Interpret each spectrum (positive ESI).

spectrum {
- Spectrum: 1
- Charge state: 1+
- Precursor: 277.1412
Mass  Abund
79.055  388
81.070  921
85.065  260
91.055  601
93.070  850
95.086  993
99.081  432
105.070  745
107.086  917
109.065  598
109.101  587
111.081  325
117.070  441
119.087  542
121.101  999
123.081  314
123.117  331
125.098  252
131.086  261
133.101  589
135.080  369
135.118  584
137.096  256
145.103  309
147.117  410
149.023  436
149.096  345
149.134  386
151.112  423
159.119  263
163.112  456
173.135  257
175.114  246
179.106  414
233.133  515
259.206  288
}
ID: Low-mass fragments fit 163.112 C11H15O+, 151.112 C10H15O+, 147.117 C11H15+, 137.096 C9H13O+, 123.117 C9H15+, 111.081 C7H11O+, 109.101 C8H13+, 109.065 C7H9O+, 107.086 C8H11+, 105.070 C8H9+, 99.081 C6H11O+, 95.086 C7H11+, 93.070 C7H9+, 91.055 C7H7+, 85.065 C5H9O+, 81.070 C6H9+, 79.055 C6H7+. Possible markers: 91.055 (benzyl or tropylium). No confident formula. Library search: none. Observed at 4.7 min.

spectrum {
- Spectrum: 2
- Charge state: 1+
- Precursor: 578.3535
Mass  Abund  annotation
79.055  82  C6H7+
83.086  528  C6H11+
97.102  551  C7H13+
107.086  182  C8H11+
111.081  314  C7H11O+
125.096  960
126.100  95
129.091  180  C7H13O2+
139.075  121  C8H11O2+
143.107  166  C8H15O2+
153.091  136
157.086  236  C8H13O3+
171.101  208  C9H15O3+
175.096  549  C8H15O4+
189.112  999  C9H17O4+
190.115  102
213.112  521  C11H17O4+
214.116  88
227.127  998  C12H19O4+
228.131  142
231.122  152  C11H19O5+
245.138  385  C12H21O5+
355.211  483  C19H31O6+
356.214  126
369.227  275  C20H33O6+
373.222  558  C19H33O7+
374.225  130
383.206  116
387.237  364  C20H35O7+ (C8H17NO4 lost)
401.216  357  C20H33O8+ (C8H19NO3 lost)
402.219  100
415.232  191  C21H35O8+ (C7H17NO3 lost)
525.305  408  C28H45O9+ (2 H2O + NH3 lost)
526.309  170
543.316  366  C28H47O10+ (H2O + NH3 lost)
544.319  151
}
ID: Ion formula probably C28H52NO11+. Observed at 4.7 min.

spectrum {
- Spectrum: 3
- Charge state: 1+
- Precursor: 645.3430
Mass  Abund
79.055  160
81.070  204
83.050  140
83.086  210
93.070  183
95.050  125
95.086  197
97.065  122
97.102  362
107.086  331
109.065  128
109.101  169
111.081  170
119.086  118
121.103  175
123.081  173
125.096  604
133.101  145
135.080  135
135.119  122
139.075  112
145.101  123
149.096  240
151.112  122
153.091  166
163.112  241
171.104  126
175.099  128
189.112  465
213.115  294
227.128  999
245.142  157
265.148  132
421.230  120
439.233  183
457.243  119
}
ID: Low-mass fragments fit 163.112 C11H15O+, 151.112 C10H15O+, 145.101 C11H13+, 119.086 C9H11+, 111.081 C7H11O+, 109.101 C8H13+, 109.065 C7H9O+, 107.086 C8H11+, 97.102 C7H13+, 97.065 C6H9O+, 95.086 C7H11+, 95.050 C6H7O+, 93.070 C7H9+, 83.050 C5H7O+, 81.070 C6H9+. No confident formula. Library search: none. Observed at 4.6 min.

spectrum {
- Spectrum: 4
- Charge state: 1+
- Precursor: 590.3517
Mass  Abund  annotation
79.056  169
81.070  296  C6H9+
83.086  126  C6H11+
93.070  133  C7H9+
95.086  278  C7H11+
97.065  100  C6H9O+
97.102  424  C7H13+
105.070  128  C8H9+
107.086  221  C8H11+
109.101  145  C8H13+
123.081  716
125.096  834
135.080  104
137.060  174  C8H9O2+
141.091  244  C8H13O2+
143.107  167  C8H15O2+
151.075  205  C9H11O2+
153.091  165
169.086  91  C9H13O3+
171.102  175  C9H15O3+
187.096  262  C9H15O4+
189.112  903  C9H17O4+
190.118  94
227.127  999  C12H19O4+
228.131  147
243.126  227  C15H17NO2+•
245.138  255  C12H21O5+
369.227  502  C20H33O6+
370.230  125
385.221  299  C20H33O7+
387.238  201  C20H35O7+
399.238  132  C21H35O7+ (C8H17NO4 lost)
413.216  577  C21H33O8+ (C8H19NO3 lost)
414.220  153
555.315  572  C29H47O10+ (H2O + NH3 lost)
556.319  264
}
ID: Ion formula probably C29H52NO11+. Observed at 4.7 min.

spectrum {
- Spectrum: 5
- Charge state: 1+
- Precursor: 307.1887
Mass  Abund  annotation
81.070  212  C6H9+
83.086  259  C6H11+
93.070  536  C7H9+
95.050  147  C6H7O+
95.086  299  C7H11+
99.044  180  C5H7O2+
99.081  183  C6H11O+
105.070  190  C8H9+
107.086  445  C8H11+
109.065  169  C7H9O+ (C9H19NaO3 lost)
109.101  264  C8H13+ (C8H15NaO4 lost)
119.086  264  C9H11+ (C7H17NaO4 lost)
121.103  235
123.081  219
125.098  166
127.112  483  C8H15O+ (C8H13NaO3 lost)
131.086  134  C10H11+ (C6H17NaO4 lost)
133.101  227
135.081  575
145.101  212  C11H13+ (C5H15NaO4 lost)
147.117  557  C11H15+ (C5H13NaO4 lost)
149.096  170
151.112  144  C10H15O+ (C6H13NaO3 lost)
153.091  498
161.132  158  C12H17+ (C4H11NaO4 lost)
163.112  147  C11H15O+ (C5H13NaO3 lost)
167.106  151  C10H15O2+ (C6H13NaO2 lost)
171.117  125  C13H15+ (C3H13NaO4 lost)
189.127  236  C13H17O+ (C3H11NaO3 lost)
191.107  205
193.122  126  C12H17O2+ (C4H11NaO2 lost)
207.138  241  C13H19O2+ (C3H9NaO2 lost)
289.184  209
289.221  380
291.200  240
307.189  999  precursor
}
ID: Ion formula probably C16H28NaO4+. Another ion of the same compound would help confirm this. Observed at 4.6 min.

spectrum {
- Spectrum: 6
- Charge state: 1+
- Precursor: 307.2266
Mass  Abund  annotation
81.070  322  C6H9+
83.086  416  C6H11+
93.070  921  C7H9+
95.050  197  C6H7O+
95.086  392  C7H11+
97.065  216  C6H9O+
105.071  246
107.086  726  C8H11+
109.065  196  C7H9O+ (C12H22O2 lost)
109.102  407  C8H13+ (C11H18O3 lost)
119.086  425  C9H11+ (C10H20O3 lost)
121.101  350
123.081  259
125.096  225
127.112  895  C8H15O+ (C11H16O2 lost)
133.101  299
135.080  978
145.103  276
147.117  999  C11H15+ (C8H16O3 lost)
149.096  239
153.091  919
159.117  203  C12H15+ (C7H16O3 lost)
161.132  265  C12H17+ (C7H14O3 lost)
163.112  189  C11H15O+ (C8H16O2 lost)
167.106  250  C10H15O2+ (C9H16O lost)
171.117  228
173.135  221
189.127  546  C13H17O+ (C6H14O2 lost)
191.106  330  C12H15O2+ (C7H16O lost)
207.138  556  C13H19O2+ (C6H12O lost)
271.210  264
289.184  290
289.221  735
290.223  215
291.195  319  C18H27O3+ (CH4 lost)
307.231  279
}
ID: C19H31O3+; most likely C19H30O3 as [M+H]+. No structure assigned. Observed at 4.7 min.

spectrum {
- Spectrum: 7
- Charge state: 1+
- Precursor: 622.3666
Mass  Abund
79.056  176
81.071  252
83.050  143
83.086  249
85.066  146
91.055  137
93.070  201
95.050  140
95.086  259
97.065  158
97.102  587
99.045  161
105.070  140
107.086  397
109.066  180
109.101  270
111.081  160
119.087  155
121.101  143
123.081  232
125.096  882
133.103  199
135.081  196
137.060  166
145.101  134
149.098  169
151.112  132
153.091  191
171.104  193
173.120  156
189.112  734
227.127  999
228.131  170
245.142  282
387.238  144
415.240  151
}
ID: Low-mass fragments fit 151.112 C10H15O+, 145.101 C11H13+, 137.060 C8H9O2+, 111.081 C7H11O+, 109.101 C8H13+, 107.086 C8H11+, 105.070 C8H9+, 97.102 C7H13+, 97.065 C6H9O+, 95.086 C7H11+, 95.050 C6H7O+, 93.070 C7H9+, 83.050 C5H7O+. No confident formula. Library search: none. Observed at 4.6 min.

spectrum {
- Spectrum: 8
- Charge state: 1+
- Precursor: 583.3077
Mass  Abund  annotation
79.055  12  C6H7+
81.070  13  C6H9+
83.086  36  C6H11+
93.070  13  C7H9+
95.086  16  C7H11+
97.102  43  C7H13+
99.044  11  C5H7O2+
107.086  26  C8H11+
109.103  13
111.081  23  C7H11O+
123.044  11  C7H7O2+
123.081  13
125.096  73
135.081  11
143.106  12  C8H15O2+
153.091  14
157.088  9
169.084  17  C7H14NaO3+
175.099  16
183.099  40  C8H16NaO3+
189.112  46  C9H17O4+
197.078  43  C8H14NaO4+
211.094  84  C9H16NaO4+
213.112  35  C11H17O4+
227.128  81  C12H19O4+
245.142  10
249.110  15  C12H18NaO4+
395.204  141  C19H32NaO7+ (C9H16O4 lost)
396.207  29
397.221  11  C21H33O7+ (C7H15NaO4 lost)
409.219  81  C20H34NaO7+ (C8H14O4 lost)
410.231  22  C22H34O7+•
423.198  54  C20H32NaO8+ (C8H16O3 lost)
424.202  16
437.213  22
583.308  999  precursor
}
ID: Ion formula probably C28H48NaO11+. Observed at 4.7 min.

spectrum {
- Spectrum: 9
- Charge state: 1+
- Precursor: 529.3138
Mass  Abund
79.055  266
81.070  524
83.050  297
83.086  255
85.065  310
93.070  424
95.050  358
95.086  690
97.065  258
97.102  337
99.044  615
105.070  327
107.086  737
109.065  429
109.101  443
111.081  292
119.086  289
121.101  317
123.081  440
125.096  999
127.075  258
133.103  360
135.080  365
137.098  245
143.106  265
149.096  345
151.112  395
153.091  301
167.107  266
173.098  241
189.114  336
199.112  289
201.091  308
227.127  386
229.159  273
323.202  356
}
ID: Low-mass fragments fit 151.112 C10H15O+, 143.106 C8H15O2+, 127.075 C7H11O2+, 119.086 C9H11+, 111.081 C7H11O+, 109.101 C8H13+, 109.065 C7H9O+, 107.086 C8H11+, 105.070 C8H9+, 99.044 C5H7O2+, 97.102 C7H13+, 97.065 C6H9O+, 95.086 C7H11+, 95.050 C6H7O+, 93.070 C7H9+, 85.065 C5H9O+, 83.050 C5H7O+, 81.070 C6H9+. Ranked ion formulas (unconfirmed): C31H45O7+, score 0.11. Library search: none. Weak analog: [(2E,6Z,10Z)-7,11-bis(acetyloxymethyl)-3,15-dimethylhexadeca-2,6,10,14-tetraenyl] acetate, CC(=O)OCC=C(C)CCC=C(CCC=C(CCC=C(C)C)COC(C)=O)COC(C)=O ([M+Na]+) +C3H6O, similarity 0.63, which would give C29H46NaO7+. Observed at 4.6 min.

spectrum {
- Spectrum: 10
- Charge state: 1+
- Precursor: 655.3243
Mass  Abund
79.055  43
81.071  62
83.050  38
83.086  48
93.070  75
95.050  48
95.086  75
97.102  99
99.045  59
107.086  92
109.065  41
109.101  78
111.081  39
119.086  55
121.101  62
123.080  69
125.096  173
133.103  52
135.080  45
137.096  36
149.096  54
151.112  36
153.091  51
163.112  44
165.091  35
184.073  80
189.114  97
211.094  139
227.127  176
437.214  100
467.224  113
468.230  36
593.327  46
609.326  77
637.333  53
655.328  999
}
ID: Low-mass fragments fit 163.112 C11H15O+, 151.112 C10H15O+, 137.096 C9H13O+, 119.086 C9H11+, 111.081 C7H11O+, 109.101 C8H13+, 109.065 C7H9O+, 107.086 C8H11+, 99.045 C5H7O2+, 97.102 C7H13+, 95.086 C7H11+, 95.050 C6H7O+, 93.070 C7H9+, 83.086 C6H11+, 83.050 C5H7O+, 79.055 C6H7+. No confident formula. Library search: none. Observed at 4.7 min.

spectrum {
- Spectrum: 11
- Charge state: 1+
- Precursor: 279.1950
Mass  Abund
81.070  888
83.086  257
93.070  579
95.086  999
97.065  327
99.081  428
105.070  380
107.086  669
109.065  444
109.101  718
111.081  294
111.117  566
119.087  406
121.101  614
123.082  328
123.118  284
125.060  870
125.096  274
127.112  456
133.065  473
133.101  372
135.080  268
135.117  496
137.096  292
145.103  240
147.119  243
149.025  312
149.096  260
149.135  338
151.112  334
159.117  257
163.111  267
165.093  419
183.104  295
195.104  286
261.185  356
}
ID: Mass differences fit H2O to 261.185. Low-mass fragments fit 163.111 C11H15O+, 159.117 C12H15+, 151.112 C10H15O+, 137.096 C9H13O+, 135.117 C10H15+, 127.112 C8H15O+, 125.060 C7H9O2+, 111.117 C8H15+, 111.081 C7H11O+, 109.101 C8H13+, 109.065 C7H9O+, 107.086 C8H11+, 105.070 C8H9+, 99.081 C6H11O+, 97.065 C6H9O+, 95.086 C7H11+, 93.070 C7H9+, 83.086 C6H11+. No confident formula. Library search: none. Observed at 4.6 min.

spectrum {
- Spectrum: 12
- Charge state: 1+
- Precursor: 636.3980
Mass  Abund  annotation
79.055  160  C6H7+
81.070  219  C6H9+
83.086  215  C6H11+
91.055  125  C7H7+
93.070  181  C7H9+
95.086  188  C7H11+
97.065  125  C6H9O+
97.102  441  C7H13+
99.044  121  C5H7O2+
107.086  332  C8H11+
109.065  143  C7H9O+
109.101  259  C8H13+
119.086  145  C9H11+
121.101  140
123.080  184
125.096  824
133.101  374
135.081  154
137.096  130  C9H13O+
151.112  265  C10H15O+
153.091  197
167.106  124  C10H15O2+
171.103  162  C12H13N+•
179.106  126  C11H15O2+
184.073  151  C9H12O4+•
189.112  721  C9H17O4+
215.130  125  C14H17NO+•
227.127  999  C12H19O4+
228.131  171
245.138  311  C12H21O5+
397.223  125
413.255  197  C22H37O7+
415.232  286  C21H35O8+
431.266  247
583.348  255  C31H51O10+ (2 H2O + NH3 lost)
601.358  128  C31H53O11+ (H2O + NH3 lost)
}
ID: Ion formula probably C31H58NO12+. Observed at 4.7 min.

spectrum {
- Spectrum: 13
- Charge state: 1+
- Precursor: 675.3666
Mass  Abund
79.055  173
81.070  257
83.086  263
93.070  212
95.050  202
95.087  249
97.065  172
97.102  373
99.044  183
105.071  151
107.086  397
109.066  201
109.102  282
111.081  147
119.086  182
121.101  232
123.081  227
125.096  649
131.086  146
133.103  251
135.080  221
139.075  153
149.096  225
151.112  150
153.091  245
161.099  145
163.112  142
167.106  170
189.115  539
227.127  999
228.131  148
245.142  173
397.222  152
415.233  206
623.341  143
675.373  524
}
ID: Low-mass fragments fit 163.112 C11H15O+, 151.112 C10H15O+, 131.086 C10H11+, 119.086 C9H11+, 111.081 C7H11O+, 109.102 C8H13+, 107.086 C8H11+, 99.044 C5H7O2+, 97.102 C7H13+, 97.065 C6H9O+, 95.050 C6H7O+, 93.070 C7H9+, 83.086 C6H11+, 81.070 C6H9+. No confident formula. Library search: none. Observed at 4.6 min.

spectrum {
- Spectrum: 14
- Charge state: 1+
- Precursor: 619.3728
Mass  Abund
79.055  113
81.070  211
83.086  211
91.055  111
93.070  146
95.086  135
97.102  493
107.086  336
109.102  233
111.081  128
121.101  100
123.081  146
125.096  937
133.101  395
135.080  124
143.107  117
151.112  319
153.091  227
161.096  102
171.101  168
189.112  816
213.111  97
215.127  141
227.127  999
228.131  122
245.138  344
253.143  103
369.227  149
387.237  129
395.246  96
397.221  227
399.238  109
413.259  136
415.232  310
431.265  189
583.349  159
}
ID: Low-mass fragments fit 171.101 C9H15O3+, 151.112 C10H15O+, 143.107 C8H15O2+, 111.081 C7H11O+, 109.102 C8H13+, 107.086 C8H11+, 97.102 C7H13+, 95.086 C7H11+, 93.070 C7H9+, 91.055 C7H7+, 79.055 C6H7+. No confident formula. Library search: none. Observed at 4.7 min.

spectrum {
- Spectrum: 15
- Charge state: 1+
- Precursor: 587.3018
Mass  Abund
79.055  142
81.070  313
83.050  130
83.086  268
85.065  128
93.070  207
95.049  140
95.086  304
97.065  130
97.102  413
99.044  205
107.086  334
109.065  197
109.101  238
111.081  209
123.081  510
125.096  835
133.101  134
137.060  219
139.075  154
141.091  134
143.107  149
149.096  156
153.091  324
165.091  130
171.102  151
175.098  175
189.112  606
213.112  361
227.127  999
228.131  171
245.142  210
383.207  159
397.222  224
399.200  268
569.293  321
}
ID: Mass differences fit H2O to 569.293. Ranked ion formulas (unconfirmed): C24H47N2O14+, score 0.61; C27H48NaO12+, score 0.12. Top candidate: [M+H]+ of C24H46N2O14. Assuming C24H47N2O14+: main product ions: 569.293 C24H45N2O13+, 397.222 C21H33O7+, 227.127 C12H19O4+, 213.112 C11H17O4+, 189.112 C9H17O4+, 171.102 C9H15O3+, 165.091 C10H13O2+, 143.107 C8H15O2+, 141.091 C8H13O2+, 139.075 C8H11O2+, 137.060 C8H9O2+, 111.081 C7H11O+, 109.101 C8H13+, 109.065 C7H9O+, 107.086 C8H11+, 99.044 C5H7O2+, 97.102 C7H13+, 97.065 C6H9O+, 95.086 C7H11+, 95.049 C6H7O+, 93.070 C7H9+, 85.065 C5H9O+, 83.086 C6H11+, 83.050 C5H7O+, 81.070 C6H9+, 79.055 C6H7+. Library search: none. Observed at 4.7 min.

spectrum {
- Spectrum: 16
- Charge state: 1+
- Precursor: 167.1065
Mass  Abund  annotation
79.055  152  C6H7+ (C4H8O2 lost)
81.034  77  C5H5O+ (C5H10O lost)
81.070  151  C6H9+ (C4H6O2 lost)
83.050  483  C5H7O+ (C5H8O lost)
84.960  583
85.065  49  C5H9O+ (C5H6O lost)
91.055  79  C7H7+ (C3H8O2 lost)
93.070  231  C7H9+ (C3H6O2 lost)
95.050  245  C6H7O+ (C4H8O lost)
95.086  116  C7H11+ (C3H4O2 lost)
97.029  62  C5H5O2+ (C5H10 lost)
97.065  45  C6H9O+ (C4H6O lost)
102.971  119
105.070  76  C8H9+ (C2H6O2 lost)
107.049  131  C7H7O+ (C3H8O lost)
107.086  229  C8H11+ (C2H4O2 lost)
109.065  130  C7H9O+ (C3H6O lost)
109.101  92  C8H13+ (C2H2O2 lost)
111.044  530  C6H7O2+ (C4H8 lost)
111.081  66  C7H11O+ (C3H4O lost)
112.048  45
120.981  49
121.065  45  C8H9O+ (C2H6O lost)
121.101  162
123.081  85
123.117  83  C9H15+ (CO2 lost)
125.060  58  C7H9O2+ (C3H6 lost)
125.096  49
131.086  145  C10H11+ (2 H2O lost)
139.112  60  C9H15O+ (CO lost)
141.054  56
149.060  38
149.096  203
149.133  36
151.075  39  C9H11O2+ (CH4 lost)
167.107  999  precursor
}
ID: C10H15O2+; most likely C10H14O2 as [M+H]+. No structure assigned. Observed at 4.7 min.

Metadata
Listed for the study as a whole: Homo sapiens, environmental samples
MS platform: Orbitrap (Q-Exactive)
Study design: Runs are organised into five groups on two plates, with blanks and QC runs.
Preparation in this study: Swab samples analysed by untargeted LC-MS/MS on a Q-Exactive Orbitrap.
Material: swab
